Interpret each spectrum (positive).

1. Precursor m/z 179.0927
	68.0502=7 (C4H6N+)
	69.0454=3
	70.0659=4
	95.0609=29 (C5H7N2+ (loss of C3H4N2O))
	96.0561=3
	96.0814=3
	97.0763=5 (C5H9N2+ (loss of C3H2N2O))
	109.0767=7 (C6H9N2+ (loss of C2H2N2O))
	110.0717=22 (C5H8N3+ (loss of C3H3NO))
	111.0796=4
	111.0920=10 (C6H11N2+ (loss of C2N2O))
	112.0876=9 (C5H10N3+ (loss of C3HNO))
	120.0560=5 (C6H6N3+ (loss of C2H5NO))
	121.0762=4
	136.0871=42 (C7H10N3+ (loss of HNCO))
	137.0823=100 (C6H9N4+ (loss of C2H2O))
	137.1064=9
	138.0857=4
	138.1027=21
	151.0979=4
	154.0975=12
	157.0060=4
	161.0824=7 (C8H9N4+ (loss of H2O))
	162.1026=10
	179.0934=15 (C8H11N4O+ precursor)
Best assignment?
Ion C8H11N4O+, likely [M+H]+ of C8H10N4O; structure open. Eluted at 12.0 min.

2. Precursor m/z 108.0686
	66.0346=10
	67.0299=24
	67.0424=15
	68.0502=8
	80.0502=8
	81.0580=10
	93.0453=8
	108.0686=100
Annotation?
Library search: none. Formula: undetermined. Losses from the precursor: HCN to 81.0580. Low-mass fragments fit 68.0502 C4H6N+, 67.0299 C3H3N2+, 66.0346 C4H4N+. Eluted at 12.6 min.

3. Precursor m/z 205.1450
	56.0503=5 (C3H6N+)
	59.0613=6 (C2H7N2+)
	85.0769=6 (C4H9N2+)
	91.0923=6
	95.0609=10 (C5H7N2+)
	97.0766=14 (C5H9N2+)
	109.0765=13 (C6H9N2+ (loss of C5H8N2))
	110.0716=11 (C5H8N3+ (loss of C6H9N))
	111.0923=12 (C6H11N2+ (loss of C5H6N2))
	112.0876=11 (C5H10N3+ (loss of C6H7N))
	122.0716=24 (C6H8N3+ (loss of C5H9N))
	123.0670=11 (C5H7N4+ (loss of C6H10))
	123.0918=11 (C7H11N2+ (loss of C4H6N2))
	124.0873=6 (C6H10N3+ (loss of C5H7N))
	136.0869=7 (C7H10N3+ (loss of C4H7N))
	137.0822=11 (C6H9N4+ (loss of C5H8))
	147.0918=7 (C9H11N2+ (loss of C2H6N2))
	148.0875=12 (C8H10N3+ (loss of C3H7N))
	160.9564=7
	162.1031=15 (C9H12N3+ (loss of C2H5N))
	163.0978=26 (C8H11N4+ (loss of C3H6))
	164.0934=13
	164.1184=21 (C9H14N3+ (loss of C2H3N))
	165.1135=7 (C8H13N4+ (loss of C3H4))
	189.1136=7 (C10H13N4+ (loss of CH4))
	205.1452=100 (C11H17N4+ precursor)
Best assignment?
Best ion formula, uncertain: C11H17N4+. Eluted at 12.6 min.

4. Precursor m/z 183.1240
	59.0611=5 (C2H7N2+)
	70.0660=7 (C4H8N+)
	72.0815=6 (C4H10N+)
	85.0767=9 (C4H9N2+ (loss of C4H6N2O))
	97.0767=9 (C5H9N2+ (loss of C3H6N2O))
	98.0973=6 (C6H12N+ (loss of C2H3N3O))
	100.0759=5 (C5H10NO+ (loss of C3H5N3))
	110.0716=9 (C5H8N3+ (loss of C3H7NO))
	111.0921=91 (C6H11N2+ (loss of C2H4N2O))
	112.0877=43 (C5H10N3+ (loss of C3H5NO))
	112.0950=10
	113.1071=5 (C6H13N2+ (loss of C2H2N2O))
	113.9641=9
	124.0869=11 (C6H10N3+ (loss of C2H5NO))
	125.1080=5 (C7H13N2+ (loss of CH2N2O))
	138.1029=47 (C7H12N3+ (loss of CH3NO))
	139.0867=14 (C7H11N2O+ (loss of CH4N2))
	157.0067=6
	159.0066=26
	159.0204=6
	160.0142=12
	173.9936=100
	183.1250=16 (C8H15N4O+ precursor)
Identity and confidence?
The ion is C8H15N4O+. Eluted at 12.7 min.

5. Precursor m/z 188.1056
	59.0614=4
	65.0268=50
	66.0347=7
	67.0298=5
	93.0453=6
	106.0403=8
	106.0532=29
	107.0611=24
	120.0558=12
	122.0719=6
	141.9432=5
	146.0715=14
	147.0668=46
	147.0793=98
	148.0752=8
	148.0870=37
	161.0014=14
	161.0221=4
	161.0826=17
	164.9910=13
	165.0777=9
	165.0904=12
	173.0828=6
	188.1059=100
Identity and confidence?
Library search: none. Candidate ion formulas, none certain: C12H14NO+ (65% of fragment height). Low-mass fragments fit 66.0347 C4H4N+. Eluted at 13.3 min.

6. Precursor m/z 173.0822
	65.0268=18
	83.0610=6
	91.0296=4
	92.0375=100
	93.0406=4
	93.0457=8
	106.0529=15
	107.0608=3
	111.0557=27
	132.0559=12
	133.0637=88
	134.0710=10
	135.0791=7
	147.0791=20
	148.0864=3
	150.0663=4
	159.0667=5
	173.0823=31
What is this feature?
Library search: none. Candidate ion formulas, none certain: C9H9N4+ (79% of fragment height). The first would be C9H8N4 as [M+H]+. Assuming C9H9N4+: assigned ions: 159.0667 C8H7N4+, 134.0710 C7H8N3+, 132.0559 C7H6N3+, 93.0457 C5H5N2+. Eluted at 13.3 min.

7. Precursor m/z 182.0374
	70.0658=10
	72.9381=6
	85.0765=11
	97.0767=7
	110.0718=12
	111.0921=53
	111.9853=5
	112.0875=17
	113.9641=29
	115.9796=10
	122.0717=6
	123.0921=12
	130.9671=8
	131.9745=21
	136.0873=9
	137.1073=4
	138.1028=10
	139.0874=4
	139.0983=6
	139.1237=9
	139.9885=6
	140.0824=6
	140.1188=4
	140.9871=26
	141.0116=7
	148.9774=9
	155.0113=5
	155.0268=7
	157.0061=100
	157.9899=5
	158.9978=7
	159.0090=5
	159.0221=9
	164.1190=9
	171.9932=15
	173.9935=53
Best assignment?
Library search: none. Formula: undetermined. Low-mass fragments fit 70.0658 C4H8N+. Eluted at 13.3 min.

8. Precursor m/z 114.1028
	55.0550=5 (C4H7+ (loss of CH5N3))
	56.0503=5 (C3H6N+ (loss of C2H6N2))
	58.0660=7 (C3H8N+ (loss of C2H4N2))
	59.0612=3 (C2H7N2+ (loss of C3H5N))
	60.0451=2
	60.0564=2
	70.0659=45 (C4H8N+ (loss of CH4N2))
	71.0608=2 (C3H7N2+ (loss of C2H5N))
	71.0693=8
	72.0815=22 (C4H10N+ (loss of CH2N2))
	73.0767=2 (C3H9N2+ (loss of C2H3N))
	74.0608=2
	79.0548=3
	81.0579=2
	85.0767=13 (C4H9N2+ (loss of CH3N))
	86.0801=3
	86.0839=3
	96.0813=50
	97.0765=11 (C5H9N2+ (loss of NH3))
	97.0845=7
	114.1030=100 (C5H12N3+ precursor)
What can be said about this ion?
The ion is C5H12N3+. Eluted at 13.4 min.

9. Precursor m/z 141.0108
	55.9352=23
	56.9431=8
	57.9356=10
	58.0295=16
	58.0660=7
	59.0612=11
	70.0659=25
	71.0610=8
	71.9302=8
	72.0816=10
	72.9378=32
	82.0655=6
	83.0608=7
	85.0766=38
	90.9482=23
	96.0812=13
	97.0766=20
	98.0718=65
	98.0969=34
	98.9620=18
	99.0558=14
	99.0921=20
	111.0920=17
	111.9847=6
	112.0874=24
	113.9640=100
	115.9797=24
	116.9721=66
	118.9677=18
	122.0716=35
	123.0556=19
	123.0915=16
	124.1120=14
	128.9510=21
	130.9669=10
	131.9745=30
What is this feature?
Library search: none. Formula: undetermined. Eluted at 13.4 min.

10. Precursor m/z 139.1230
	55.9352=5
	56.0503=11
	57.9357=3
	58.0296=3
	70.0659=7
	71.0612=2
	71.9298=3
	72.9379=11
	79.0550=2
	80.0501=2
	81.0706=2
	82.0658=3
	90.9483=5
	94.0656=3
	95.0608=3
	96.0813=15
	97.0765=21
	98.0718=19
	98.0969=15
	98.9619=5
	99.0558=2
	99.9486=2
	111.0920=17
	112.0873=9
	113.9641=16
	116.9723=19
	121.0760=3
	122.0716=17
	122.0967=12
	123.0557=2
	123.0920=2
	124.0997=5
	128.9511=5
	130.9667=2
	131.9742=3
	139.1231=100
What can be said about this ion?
Best ion formula, uncertain: C8H15N2+. The call may need more than this one scan. Eluted at 13.4 min.

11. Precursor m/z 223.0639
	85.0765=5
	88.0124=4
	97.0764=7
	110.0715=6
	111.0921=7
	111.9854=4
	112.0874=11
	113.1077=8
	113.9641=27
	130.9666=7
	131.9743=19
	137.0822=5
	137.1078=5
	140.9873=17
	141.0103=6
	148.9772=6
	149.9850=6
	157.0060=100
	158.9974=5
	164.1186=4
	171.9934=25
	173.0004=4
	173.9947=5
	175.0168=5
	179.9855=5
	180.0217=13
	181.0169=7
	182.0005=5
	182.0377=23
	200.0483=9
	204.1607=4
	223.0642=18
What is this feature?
Reads as iron adduct ion (FeC8H18NONa+). Eluted at 13.4 min.

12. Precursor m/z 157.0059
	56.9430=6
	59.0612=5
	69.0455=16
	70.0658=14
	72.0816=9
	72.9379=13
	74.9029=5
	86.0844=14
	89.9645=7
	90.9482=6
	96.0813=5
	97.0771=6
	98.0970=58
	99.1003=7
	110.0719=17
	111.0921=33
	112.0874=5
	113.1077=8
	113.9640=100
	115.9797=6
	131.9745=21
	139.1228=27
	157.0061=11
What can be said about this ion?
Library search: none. Formula: undetermined. Low-mass fragments fit 69.0455 C3H5N2+. Eluted at 13.5 min.

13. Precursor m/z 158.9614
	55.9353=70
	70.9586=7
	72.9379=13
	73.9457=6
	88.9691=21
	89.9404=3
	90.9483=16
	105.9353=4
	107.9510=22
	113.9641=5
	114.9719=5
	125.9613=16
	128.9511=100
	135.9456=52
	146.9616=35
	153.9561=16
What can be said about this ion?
Likely inorganic or metal-containing ion. Eluted at 14.9 min.

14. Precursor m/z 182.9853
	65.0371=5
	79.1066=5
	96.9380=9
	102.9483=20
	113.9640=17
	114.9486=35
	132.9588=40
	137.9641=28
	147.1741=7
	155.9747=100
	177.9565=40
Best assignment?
Likely inorganic or metal-containing ion. Eluted at 15.5 min.

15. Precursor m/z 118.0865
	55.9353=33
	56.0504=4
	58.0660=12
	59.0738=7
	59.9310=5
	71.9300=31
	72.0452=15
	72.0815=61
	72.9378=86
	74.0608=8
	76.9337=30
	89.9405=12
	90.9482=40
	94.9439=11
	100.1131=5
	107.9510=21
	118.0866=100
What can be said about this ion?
Best ion formula, uncertain: C5H12NO2+. Some main peaks are unassigned, so the spectrum may be mixed. Eluted at 15.6 min.

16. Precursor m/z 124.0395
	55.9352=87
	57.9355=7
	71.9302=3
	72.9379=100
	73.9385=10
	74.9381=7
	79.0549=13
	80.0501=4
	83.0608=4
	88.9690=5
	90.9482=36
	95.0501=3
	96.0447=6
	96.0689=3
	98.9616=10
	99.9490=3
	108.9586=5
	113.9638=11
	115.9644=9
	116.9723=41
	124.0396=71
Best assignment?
Likely inorganic or metal-containing ion. Eluted at 15.6 min.

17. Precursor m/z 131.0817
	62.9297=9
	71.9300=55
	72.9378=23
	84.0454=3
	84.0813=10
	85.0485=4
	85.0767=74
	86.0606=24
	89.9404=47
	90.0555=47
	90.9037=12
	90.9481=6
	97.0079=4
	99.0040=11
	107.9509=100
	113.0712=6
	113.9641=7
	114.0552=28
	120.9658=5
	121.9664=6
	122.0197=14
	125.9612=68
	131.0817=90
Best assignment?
Best ion formula, uncertain: C5H11N2O2+. Eluted at 15.7 min.

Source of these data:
Instrument: Q Exactive
This injection: run type: blank
Study: samples run for paper
Accession: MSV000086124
